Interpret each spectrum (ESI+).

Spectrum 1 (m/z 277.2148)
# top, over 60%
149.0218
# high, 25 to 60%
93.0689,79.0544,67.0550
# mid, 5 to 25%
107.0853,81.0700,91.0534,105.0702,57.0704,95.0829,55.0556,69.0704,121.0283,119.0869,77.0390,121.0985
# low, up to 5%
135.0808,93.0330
Ion formula C18H29O2+; adduct and structure open. Retention time: 37.9 min.
Peaks: 135.0808 C9H11O+ loss of C9H18O; 121.0283 C7H5O2+ loss of C11H24; 107.0853 C8H11+ loss of C10H18O2; 105.0702 C8H9+ loss of C10H20O2; 93.0689 C7H9+ loss of C11H20O2; 93.0330 C6H5O+ loss of C12H24O; 91.0534 C7H7+ loss of C11H22O2; 81.0700 C6H9+ loss of C12H20O2; 79.0544 C6H7+ loss of C12H22O2; 77.0390 C6H5+; 69.0704 C5H9+; 67.0550 C5H7+; 57.0704 C4H9+

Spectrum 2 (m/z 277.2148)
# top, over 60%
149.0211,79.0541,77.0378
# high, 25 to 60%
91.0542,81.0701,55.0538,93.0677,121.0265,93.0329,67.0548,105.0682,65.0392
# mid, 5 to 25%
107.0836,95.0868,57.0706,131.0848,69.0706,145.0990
Ion formula C18H29O2+; adduct and structure open. Retention time: 37.9 min.
Peaks: 121.0265 C7H5O2+ loss of C11H24; 107.0836 C8H11+ loss of C10H18O2; 105.0682 C8H9+ loss of C10H20O2; 93.0329 C6H5O+ loss of C12H24O; 91.0542 C7H7+ loss of C11H22O2; 81.0701 C6H9+ loss of C12H20O2; 79.0541 C6H7+ loss of C12H22O2; 77.0378 C6H5+; 69.0706 C5H9+; 67.0548 C5H7+; 65.0392 C5H5+; 57.0706 C4H9+; 55.0538 C4H7+

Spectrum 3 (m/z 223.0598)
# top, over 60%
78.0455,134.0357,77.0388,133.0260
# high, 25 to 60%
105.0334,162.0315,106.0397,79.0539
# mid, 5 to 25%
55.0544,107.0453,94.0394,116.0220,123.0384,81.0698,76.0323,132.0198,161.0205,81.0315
[M+H]+ of C11H10O5; probably Isofraxidin, COc1cc2ccc(=O)oc2c(OC)c1O or a near isomer. Retention time: 38.0 min.
Peaks: 105.0334 C7H5O+ loss of C4H6O4; 79.0539 C6H7+ loss of C5H4O5; 77.0388 C6H5+ loss of C5H6O5; 55.0544 C4H7+ loss of C7H4O5
Ranked candidates for C11H10O5 [M+H]+: Isofraxidin, COc1cc2ccc(=O)oc2c(OC)c1O (0.08); Fraxidin, COc1cc2ccc(=O)oc2c(O)c1OC (0.08); not listed (0.84)

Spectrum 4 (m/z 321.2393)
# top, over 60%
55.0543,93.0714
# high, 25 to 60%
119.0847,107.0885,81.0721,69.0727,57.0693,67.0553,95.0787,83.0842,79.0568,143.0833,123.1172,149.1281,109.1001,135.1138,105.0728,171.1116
Ion C20H33O3+, likely [M+H]+ of C20H32O3; structure open. Some main peaks are unassigned, so the spectrum may be mixed. Retention time: 38.0 min.

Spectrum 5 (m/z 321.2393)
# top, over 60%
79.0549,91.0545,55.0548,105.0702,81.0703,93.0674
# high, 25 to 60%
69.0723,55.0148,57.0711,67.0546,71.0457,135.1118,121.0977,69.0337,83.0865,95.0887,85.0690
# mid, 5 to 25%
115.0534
Ion formula C20H33O3+; adduct and structure open. Retention time: 38.0 min.

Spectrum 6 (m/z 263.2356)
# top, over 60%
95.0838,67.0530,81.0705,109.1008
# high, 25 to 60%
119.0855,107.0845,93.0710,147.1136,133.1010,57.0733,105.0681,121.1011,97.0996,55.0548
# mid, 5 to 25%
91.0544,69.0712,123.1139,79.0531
Ion formula C18H31O+; adduct and structure open. Retention time: 38.0 min.
Peaks: 119.0855 C9H11+ loss of C9H20O; 109.1008 C8H13+ loss of C10H18O; 107.0845 C8H11+ loss of C10H20O; 105.0681 C8H9+ loss of C10H22O; 97.0996 C7H13+ loss of C11H18O; 95.0838 C7H11+ loss of C11H20O; 91.0544 C7H7+ loss of C11H24O; 81.0705 C6H9+ loss of C12H22O; 79.0531 C6H7+ loss of C12H24O; 67.0530 C5H7+ loss of C13H24O; 55.0548 C4H7+

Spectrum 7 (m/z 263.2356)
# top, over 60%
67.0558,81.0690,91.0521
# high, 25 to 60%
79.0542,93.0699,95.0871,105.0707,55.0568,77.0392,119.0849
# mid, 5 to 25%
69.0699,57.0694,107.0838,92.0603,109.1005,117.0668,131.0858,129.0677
Ion C18H31O+, likely [M+H]+ of C18H30O; structure open. Likely class: Fatty Acyls. Retention time: 38.0 min.
Peaks: 119.0849 C9H11+ loss of C9H20O; 109.1005 C8H13+ loss of C10H18O; 107.0838 C8H11+ loss of C10H20O; 105.0707 C8H9+ loss of C10H22O; 93.0699 C7H9+ loss of C11H22O; 81.0690 C6H9+ loss of C12H22O; 79.0542 C6H7+ loss of C12H24O; 77.0392 C6H5+ loss of C12H26O; 69.0699 C5H9+ loss of C13H22O; 57.0694 C4H9+

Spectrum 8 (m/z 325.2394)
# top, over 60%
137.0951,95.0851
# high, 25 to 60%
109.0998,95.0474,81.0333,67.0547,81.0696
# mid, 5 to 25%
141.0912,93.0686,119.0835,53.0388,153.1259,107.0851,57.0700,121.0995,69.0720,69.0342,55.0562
Small ions: 107.0851 C8H11+, 95.0851 C7H11+, 81.0696 C6H9+, 69.0342 C4H5O+, 67.0547 C5H7+, 57.0700 C4H9+, 53.0388 C4H5+. No confident formula. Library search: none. Retention time: 38.0 min.

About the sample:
Species: Sarcandra hainanensis
Mass spectrometer: 6520B Q-TOF LC/MS
Preparation in this study: Plant extract analysed by UPLC-MS/MS on an Agilent 6520B Q-TOF in positive mode, with separate acquisitions for precursor ranges 200-400, 400-600 and 600-1000.
Study design: UPLC-MS/MS profiling of a Sarcandra hainanensis plant extract to discover lindenane sesquiterpenoids. Runs differ only by the precursor m/z range acquired; there is no comparison between experimental groups.
Material: plant extract
Data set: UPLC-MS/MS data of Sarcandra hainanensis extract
